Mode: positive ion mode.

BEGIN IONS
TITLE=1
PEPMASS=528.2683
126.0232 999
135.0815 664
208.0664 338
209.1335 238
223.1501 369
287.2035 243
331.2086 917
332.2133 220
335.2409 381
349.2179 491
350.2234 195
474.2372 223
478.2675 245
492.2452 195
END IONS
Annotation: Likely formula C26H41NO8S ([M+H]+, ion C26H42NO8S+). Likely class: Steroids and steroid derivatives. (p = 0.76). RT = 3.9 min.
Assigned peaks: 126.0232 C2H8NO3S+; 135.0815 C9H11O+; 208.0664 C7H14NO4S+; 209.1335 C16H17+; 474.2372 C26H36NO5S+ (loss of 3 H2O); 492.2452 C26H38NO6S+ (loss of 2 H2O)

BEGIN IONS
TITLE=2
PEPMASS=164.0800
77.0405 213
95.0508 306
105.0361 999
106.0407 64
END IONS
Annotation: Composition C10H11O2+; not identified further. What was isolated is the M+1 isotope of that ion. RT = 4.4 min

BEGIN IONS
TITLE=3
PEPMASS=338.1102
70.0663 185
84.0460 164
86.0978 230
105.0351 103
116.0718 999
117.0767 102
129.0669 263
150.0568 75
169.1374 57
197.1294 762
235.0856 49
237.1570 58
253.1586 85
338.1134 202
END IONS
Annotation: Fragments with one fitting formula: 116.0718 C5H10NO2+, 86.0978 C5H12N+, 84.0460 C4H6NO+, 70.0663 C4H8N+. Commonly read as 86.0978 (leucine or isoleucine immonium), 84.0460 (glutamate or glutamine fragment), 70.0663 (proline immonium), though other structures fit. Formula: undetermined. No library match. RT = 3.1 min

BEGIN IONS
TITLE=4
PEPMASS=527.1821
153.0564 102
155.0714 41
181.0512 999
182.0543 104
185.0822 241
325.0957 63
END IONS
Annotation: Tentatively COc1cc(C(=O)OCC2OC(Oc3cc(OC)c(OC)c(OC)c3)C(O)C(O)C2O)cc(OC)c1O or a related isomer (C24H30O13, [M+H]+). Likely class: Tannins. (p = 0.53). RT = 3.8 min.
Ranked candidates for C24H30O13 [M+H]+: 12% COc1cc(C(=O)OCC2OC(Oc3cc(OC)c(OC)c(OC)c3)C(O)C(O)C2O)cc(OC)c1O; 4% COc1cc(OC)c(OC2OC(COC(=O)c3cc(OC)c(O)c(OC)c3)C(O)C(O)C2O)c(OC)c1 (in silico); 84% something else
Assigned peaks: 153.0564 C8H9O3+; 155.0714 C8H11O3+; 181.0512 C9H9O4+; 185.0822 C9H13O4+; 325.0957 C15H17O8+

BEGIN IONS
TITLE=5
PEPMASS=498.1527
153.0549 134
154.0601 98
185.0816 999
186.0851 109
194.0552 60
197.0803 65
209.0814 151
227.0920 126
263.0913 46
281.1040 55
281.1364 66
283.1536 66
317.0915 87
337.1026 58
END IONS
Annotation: Best ion formula, uncertain: C19H29N3NaO9S+. Another ion of the same compound would help confirm this. (p = 0.88). RT = 2.6 min.
Assigned peaks: 153.0549 C8H9O3+; 185.0816 C9H13O4+

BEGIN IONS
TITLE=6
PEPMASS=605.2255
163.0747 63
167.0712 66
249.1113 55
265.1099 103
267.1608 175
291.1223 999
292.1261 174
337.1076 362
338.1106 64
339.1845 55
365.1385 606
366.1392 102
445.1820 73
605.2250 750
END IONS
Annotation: Likely Lyoniresinol 9'-glucoside, COc1cc(C2c3c(cc(OC)c(O)c3OC)CC(CO)C2COC2OC(CO)C(O)C(O)C2O)cc(OC)c1O or a close isomer (C28H38O13, [M+Na]+). Likely class: Lignan glycosides. (p = 0.72). RT = 3.2 min.
Ranked candidates for C28H38O13 [M+Na]+: 72% Lyoniresinol 9'-glucoside, COc1cc(C2c3c(cc(OC)c(O)c3OC)CC(CO)C2COC2OC(CO)C(O)C(O)C2O)cc(OC)c1O; 3% Lyoniresinol 9-glucoside, COc1cc(C2c3c(cc(OC)c(O)c3OC)CC(COC3OC(CO)C(O)C(O)C3O)C2CO)cc(OC)c1O; 25% something else
Assigned peaks: 167.0712 C9H11O3+; 265.1099 C14H17O5+; 337.1076 C18H18NaO5+; 339.1845 C18H27O6+; 365.1385 C20H22NaO5+; 445.1820 C22H30NaO8+; 605.2250 C28H38NaO13+ (precursor)

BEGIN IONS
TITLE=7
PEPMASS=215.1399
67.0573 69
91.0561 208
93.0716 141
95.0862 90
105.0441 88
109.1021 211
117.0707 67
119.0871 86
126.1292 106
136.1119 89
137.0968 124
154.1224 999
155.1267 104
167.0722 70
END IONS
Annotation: Best ion formula, uncertain: C10H19N2O3+. (p = 0.63). RT = 3.0 min.
Ranked candidates for C10H18N2O3 [M+H]+: 23% 2-[1-[(carbamoylamino)methyl]cyclohexyl]acetic acid, NC(=O)NCC1(CC(=O)O)CCCCC1; 77% something else
Assigned peaks: 91.0561 C7H7+; 93.0716 C7H9+; 95.0862 C7H11+; 105.0441 C6H5N2+; 109.1021 C8H13+; 117.0707 C9H9+ (loss of CH10N2O3); 119.0871 C9H11+ (loss of CH8N2O3); 126.1292 C8H16N+ (loss of C2H3NO3); 136.1119 C9H14N+ (loss of CH5NO3); 137.0968 C9H13O+ (loss of CH6N2O2); 154.1224 C9H16NO+ (loss of CH3NO2)

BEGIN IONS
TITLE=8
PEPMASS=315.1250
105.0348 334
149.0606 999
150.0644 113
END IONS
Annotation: [M+H]+ of C18H18O5; best candidate, uncertain: Diethylene glycol dibenzoate, O=C(OCCOCCOC(=O)c1ccccc1)c1ccccc1. (p = 0.56). RT = 3.3 min.
Ranked candidates for C18H18O5 [M+H]+: 56% Diethylene glycol dibenzoate, O=C(OCCOCCOC(=O)c1ccccc1)c1ccccc1; 44% something else
Assigned peaks: 105.0348 C7H5O+; 149.0606 C9H9O2+

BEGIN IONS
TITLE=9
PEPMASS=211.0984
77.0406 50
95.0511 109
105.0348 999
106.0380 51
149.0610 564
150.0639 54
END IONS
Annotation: [M+H]+ of C11H14O4, probably 2-(2-Hydroxyethoxy)ethyl benzoate, O=C(OCCOCCO)c1ccccc1. Likely class: Benzene and substituted derivatives. (p = 0.75). RT = 4.0 min.
Ranked candidates for C11H14O4 [M+H]+: 75% 2-(2-Hydroxyethoxy)ethyl benzoate, O=C(OCCOCCO)c1ccccc1; 25% something else
Assigned peaks: 77.0406 C6H5+ phenyl; 95.0511 C6H7O+; 105.0348 C7H5O+ benzoyl; 149.0610 C9H9O2+ (loss of C2H6O2)

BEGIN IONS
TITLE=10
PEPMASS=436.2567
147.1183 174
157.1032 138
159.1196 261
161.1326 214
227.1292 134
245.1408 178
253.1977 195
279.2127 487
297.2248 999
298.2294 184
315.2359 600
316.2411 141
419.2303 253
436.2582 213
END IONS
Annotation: Likely formula C24H37NO4S ([M+H]+, ion C24H38NO4S+). This scan alone may not settle the call. (p = 0.75). RT = 4.6 min.
Ranked candidates for C24H37NO4S [M+H]+: 39% CC(=O)C1C(SCC(N)C(=O)O)CC2C3CC=C4CC(O)CCC4(C)C3CCC21C; 61% something else
Assigned peaks: 147.1183 C11H15+; 157.1032 C12H13+; 159.1196 C9H19S+; 161.1326 C12H17+; 227.1292 C12H19O4+; 419.2303 C24H35O4S+ (loss of NH3); 436.2582 C24H38NO4S+ (precursor)

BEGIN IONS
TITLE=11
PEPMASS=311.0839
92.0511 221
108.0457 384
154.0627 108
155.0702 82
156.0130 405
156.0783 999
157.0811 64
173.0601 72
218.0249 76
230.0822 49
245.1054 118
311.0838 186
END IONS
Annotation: [M+H]+ of C12H14N4O4S, probably Sulfadimethoxine, COc1cc(NS(=O)(=O)c2ccc(N)cc2)nc(OC)n1. Likely class: Benzene and substituted derivatives. (p = 0.79). RT = 3.9 min.
Ranked candidates for C12H14N4O4S [M+H]+: 79% Sulfadimethoxine, COc1cc(NS(=O)(=O)c2ccc(N)cc2)nc(OC)n1; 9% sulphamoprine, COc1cc(OC)nc(NS(=O)(=O)c2ccc(N)cc2)n1; 5% Sulfadoxine, COc1ncnc(NS(=O)(=O)c2ccc(N)cc2)c1OC; 7% something else
Assigned peaks: 92.0511 C6H6N+; 108.0457 C6H6NO+; 154.0627 C6H8N3O2+; 155.0702 C8H11O3+; 156.0130 C6H6NO2S+; 156.0783 C6H10N3O2+; 218.0249 C6H8N3O4S+ (loss of C6H7N); 245.1054 C12H13N4O2+ (loss of H2O2S); 311.0838 C12H15N4O4S+ (precursor)

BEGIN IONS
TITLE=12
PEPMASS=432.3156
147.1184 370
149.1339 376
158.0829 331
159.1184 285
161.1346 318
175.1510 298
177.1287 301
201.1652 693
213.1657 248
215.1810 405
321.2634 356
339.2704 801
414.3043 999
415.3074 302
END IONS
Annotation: Likely Glycoursodeoxycholic acid, CC(CCC(=O)NCC(=O)O)C1CCC2C3C(O)CC4CC(O)CCC4(C)C3CCC12C or a close isomer (C26H43NO5, [M+H-H2O]+). Likely class: Steroids and steroid derivatives. (p = 0.84). RT = 4.7 min.
Ranked candidates: 9% Glycoursodeoxycholic acid, CC(CCC(=O)NCC(=O)O)C1CCC2C3C(O)CC4CC(O)CCC4(C)C3CCC12C as [M+H-H2O]+; 6% CC(CCC(=O)NCC(=O)O)C1CCC2C3CC=C4CC(O)CCC4(C)C3CCC12C as [M+H]+; 4% Glycohyodeoxycholic acid, CC(CCC(=O)NCC(=O)O)C1CCC2C3CC(O)C4CC(O)CCC4(C)C3CCC12C as [M+H-H2O]+; 81% something else
Assigned peaks: 147.1184 C11H15+; 149.1339 C11H17+; 158.0829 C7H12NO3+; 159.1184 C12H15+; 161.1346 C12H17+; 175.1510 C13H19+; 177.1287 C12H17O+; 201.1652 C15H21+; 213.1657 C16H21+; 215.1810 C16H23+; 339.2704 C24H35O+ (loss of C2H7NO3); 414.3043 C26H40NO3+ (loss of H2O)

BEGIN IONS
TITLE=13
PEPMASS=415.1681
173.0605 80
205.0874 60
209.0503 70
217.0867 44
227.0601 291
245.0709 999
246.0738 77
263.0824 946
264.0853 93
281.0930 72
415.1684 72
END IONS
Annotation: Ranked ion formulas (unconfirmed): C22H27N2O4S+ (100% of fragment height). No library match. RT = 3.5 min

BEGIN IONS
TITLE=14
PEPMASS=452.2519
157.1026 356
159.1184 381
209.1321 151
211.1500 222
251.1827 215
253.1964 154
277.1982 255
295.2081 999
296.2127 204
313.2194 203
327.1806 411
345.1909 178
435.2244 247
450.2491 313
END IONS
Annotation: Likely formula C24H37NO5S ([M+H]+, ion C24H38NO5S+). Likely class: Steroids and steroid derivatives. (p = 0.72). RT = 3.8 min.
Assigned peaks: 157.1026 C12H13+; 159.1184 C12H15+; 209.1321 C16H17+; 253.1964 C19H25+; 327.1806 C21H27OS+; 345.1909 C21H29O2S+; 435.2244 C24H35O5S+ (loss of NH3)

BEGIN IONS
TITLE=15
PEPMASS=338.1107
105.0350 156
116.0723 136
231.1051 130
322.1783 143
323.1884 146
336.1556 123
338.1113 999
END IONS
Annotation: Best ion formula, uncertain: C18H18NaO5+. What was isolated is the M+1 isotope of that ion. RT = 3.2 min

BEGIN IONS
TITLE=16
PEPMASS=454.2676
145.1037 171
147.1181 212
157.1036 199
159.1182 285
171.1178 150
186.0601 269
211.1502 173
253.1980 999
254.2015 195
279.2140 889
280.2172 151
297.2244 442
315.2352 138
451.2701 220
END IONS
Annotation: Likely formula C24H39NO5S ([M+H]+, ion C24H40NO5S+). Likely class: Steroids and steroid derivatives. (p = 0.73). RT = 4.6 min.
Assigned peaks: 147.1181 C11H15+; 159.1182 C12H15+; 171.1178 C13H15+; 186.0601 C8H12NO2S+

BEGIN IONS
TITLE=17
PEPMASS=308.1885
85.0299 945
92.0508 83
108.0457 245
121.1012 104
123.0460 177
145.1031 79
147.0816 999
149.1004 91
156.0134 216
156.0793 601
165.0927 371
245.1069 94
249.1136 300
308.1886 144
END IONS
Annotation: Best ion formula, uncertain: C17H26NO4+. This scan alone may not settle the call. (p = 0.74). RT = 4.0 min.
Assigned peaks: 85.0299 C4H5O2+; 92.0508 C6H6N+; 108.0457 C6H6NO+; 121.1012 C9H13+; 123.0460 C7H7O2+; 145.1031 C11H13+; 147.0816 C10H11O+; 165.0927 C10H13O2+; 249.1136 C14H17O4+ (loss of C3H9N); 308.1886 C17H26NO4+ (precursor)

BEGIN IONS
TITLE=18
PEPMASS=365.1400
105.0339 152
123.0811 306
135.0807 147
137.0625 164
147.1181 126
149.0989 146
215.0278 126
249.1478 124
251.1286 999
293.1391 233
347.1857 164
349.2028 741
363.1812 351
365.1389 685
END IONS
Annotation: Likely formula C20H22O5 ([M+Na]+, ion C20H22NaO5+). Another ion of the same compound would help confirm this. (p = 0.83). RT = 3.8 min.
Assigned peaks: 105.0339 C7H5O+; 123.0811 C8H11O+; 135.0807 C9H11O+; 147.1181 C11H15+; 365.1389 C20H22NaO5+ (precursor)

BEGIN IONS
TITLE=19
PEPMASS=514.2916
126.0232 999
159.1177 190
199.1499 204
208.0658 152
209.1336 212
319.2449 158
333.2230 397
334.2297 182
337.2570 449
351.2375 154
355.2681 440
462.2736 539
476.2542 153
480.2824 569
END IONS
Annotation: Best ion formula, uncertain: C26H44NO7S+. Likely class: Steroids and steroid derivatives. This scan alone may not settle the call. (p = 0.88). RT = 4.2 min.
Ranked candidates for C26H43NO7S [M+H]+: 8% 7-oxo-taurodeoxycholate, CC(CCC(=O)NCCS(=O)(=O)O)C1CCC2C3C(=O)CC4CC(O)CCC4(C)C3CC(O)C12C; 3% CC(CCC(=O)NCCS(=O)(=O)O)C1CCC23C4C(CC(O)C12C)C1(C)CCC(O)CC1CC43O; 89% something else
Assigned peaks: 126.0232 C2H8NO3S+; 159.1177 C12H15+; 199.1499 C15H19+; 208.0658 C7H14NO4S+; 209.1336 C16H17+

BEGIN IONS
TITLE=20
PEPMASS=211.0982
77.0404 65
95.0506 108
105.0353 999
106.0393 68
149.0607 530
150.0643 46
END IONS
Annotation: [M+H]+ of C11H14O4, probably 2-(2-Hydroxyethoxy)ethyl benzoate, O=C(OCCOCCO)c1ccccc1. Likely class: Benzene and substituted derivatives. (p = 0.75). RT = 4.1 min.
Ranked candidates for C11H14O4 [M+H]+: 75% 2-(2-Hydroxyethoxy)ethyl benzoate, O=C(OCCOCCO)c1ccccc1; 25% something else
Assigned peaks: 77.0404 C6H5+ phenyl; 95.0506 C6H7O+; 105.0353 C7H5O+ benzoyl; 149.0607 C9H9O2+ (loss of C2H6O2)

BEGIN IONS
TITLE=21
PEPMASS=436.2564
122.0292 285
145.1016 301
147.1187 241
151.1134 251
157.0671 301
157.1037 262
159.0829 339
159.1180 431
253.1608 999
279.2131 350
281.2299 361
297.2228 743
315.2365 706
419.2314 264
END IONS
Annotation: Likely formula C24H37NO4S ([M+H]+, ion C24H38NO4S+). This scan alone may not settle the call. (p = 0.75). RT = 4.1 min.
Ranked candidates for C24H37NO4S [M+H]+: 39% CC(=O)C1C(SCC(N)C(=O)O)CC2C3CC=C4CC(O)CCC4(C)C3CCC21C; 61% something else
Assigned peaks: 122.0292 C3H8NO2S+; 145.1016 C11H13+; 147.1187 C11H15+; 151.1134 C10H15O+; 159.1180 C12H15+; 419.2314 C24H35O4S+ (loss of NH3)

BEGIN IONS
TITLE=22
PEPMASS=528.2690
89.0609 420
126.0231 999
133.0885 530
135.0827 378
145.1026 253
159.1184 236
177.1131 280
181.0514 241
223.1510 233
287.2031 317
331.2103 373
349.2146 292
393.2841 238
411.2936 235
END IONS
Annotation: Likely formula C26H41NO8S ([M+H]+, ion C26H42NO8S+). Likely class: Steroids and steroid derivatives. This scan alone may not settle the call. (p = 0.72). RT = 4.0 min.
Assigned peaks: 89.0609 C4H9O2+; 126.0231 C2H8NO3S+; 145.1026 C11H13+; 159.1184 C12H15+; 177.1131 C8H17O4+; 181.0514 C9H9O4+; 349.2146 C24H29O2+

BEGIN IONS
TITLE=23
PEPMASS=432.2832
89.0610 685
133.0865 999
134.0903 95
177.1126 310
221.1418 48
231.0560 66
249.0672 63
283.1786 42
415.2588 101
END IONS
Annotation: [M+NH4]+ of C18H38O10, probably Nonaethylene glycol, OCCOCCOCCOCCOCCOCCOCCOCCOCCO. Likely class: Organooxygen compounds. (p = 0.86). RT = 3.0 min.
Ranked candidates for C18H38O10 [M+NH4]+: 86% Nonaethylene glycol, OCCOCCOCCOCCOCCOCCOCCOCCOCCO; 14% something else
Assigned peaks: 89.0610 C4H9O2+; 133.0865 C6H13O3+; 177.1126 C8H17O4+; 283.1786 C12H27O7+; 415.2588 C18H39O10+ (loss of NH3)

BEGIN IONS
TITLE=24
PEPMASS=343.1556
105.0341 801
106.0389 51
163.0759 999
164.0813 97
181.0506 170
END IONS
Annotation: [M+H]+ of C20H22O5; best candidate, uncertain: Di(propylene glycol) dibenzoate, CC(COCC(C)OC(=O)c1ccccc1)OC(=O)c1ccccc1. Likely class: Benzene and substituted derivatives. (p = 0.60). RT = 2.8 min.
Ranked candidates for C20H22O5 [M+H]+: 60% Di(propylene glycol) dibenzoate, CC(COCC(C)OC(=O)c1ccccc1)OC(=O)c1ccccc1; 11% 2-(2-benzoyloxypropoxy)propyl benzoate, CC(COC(=O)c1ccccc1)OCC(C)OC(=O)c1ccccc1; 10% 3-(3-benzoyloxypropoxy)propyl benzoate, O=C(OCCCOCCCOC(=O)c1ccccc1)c1ccccc1; 9% 2-(1-benzoyloxypropan-2-yloxy)propyl benzoate, CC(COC(=O)c1ccccc1)OC(C)COC(=O)c1ccccc1; 10% something else
Assigned peaks: 105.0341 C7H5O+; 163.0759 C10H11O2+; 181.0506 C9H9O4+

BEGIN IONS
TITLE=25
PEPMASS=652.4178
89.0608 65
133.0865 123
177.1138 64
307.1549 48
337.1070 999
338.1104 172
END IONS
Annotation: Best ion formula, uncertain: C28H62NO15+. RT = 3.5 min

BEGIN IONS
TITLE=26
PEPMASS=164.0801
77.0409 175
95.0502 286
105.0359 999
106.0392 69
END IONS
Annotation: Composition C10H11O2+; not identified further. What was isolated is the M+1 isotope of that ion. (p = 0.95). RT = 4.5 min

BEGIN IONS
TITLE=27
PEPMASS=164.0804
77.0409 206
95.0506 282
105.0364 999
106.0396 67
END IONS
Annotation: Best ion formula, uncertain: C10H11O2+. What was isolated is the M+1 isotope of that ion. RT = 4.6 min

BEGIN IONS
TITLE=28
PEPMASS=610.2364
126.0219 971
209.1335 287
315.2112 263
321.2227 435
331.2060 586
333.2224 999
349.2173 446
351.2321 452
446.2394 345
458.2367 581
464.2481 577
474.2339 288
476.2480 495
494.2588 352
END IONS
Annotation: Ranked ion formulas (unconfirmed): C29H40NO11S+ (100% of fragment height). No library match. RT = 2.4 min

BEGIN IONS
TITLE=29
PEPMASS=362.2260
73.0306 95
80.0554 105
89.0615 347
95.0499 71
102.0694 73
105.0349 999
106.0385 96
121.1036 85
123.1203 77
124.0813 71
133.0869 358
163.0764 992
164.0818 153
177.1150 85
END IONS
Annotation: Fragments with one fitting formula: 121.1036 C9H13+, 89.0615 C4H9O2+, 73.0306 C3H5O2+. Commonly read as 89.0615 (polyethylene glycol unit), though other structures fit. Formula: undetermined. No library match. RT = 3.6 min

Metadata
Source: Homo sapiens
MS platform: maXis
Preparation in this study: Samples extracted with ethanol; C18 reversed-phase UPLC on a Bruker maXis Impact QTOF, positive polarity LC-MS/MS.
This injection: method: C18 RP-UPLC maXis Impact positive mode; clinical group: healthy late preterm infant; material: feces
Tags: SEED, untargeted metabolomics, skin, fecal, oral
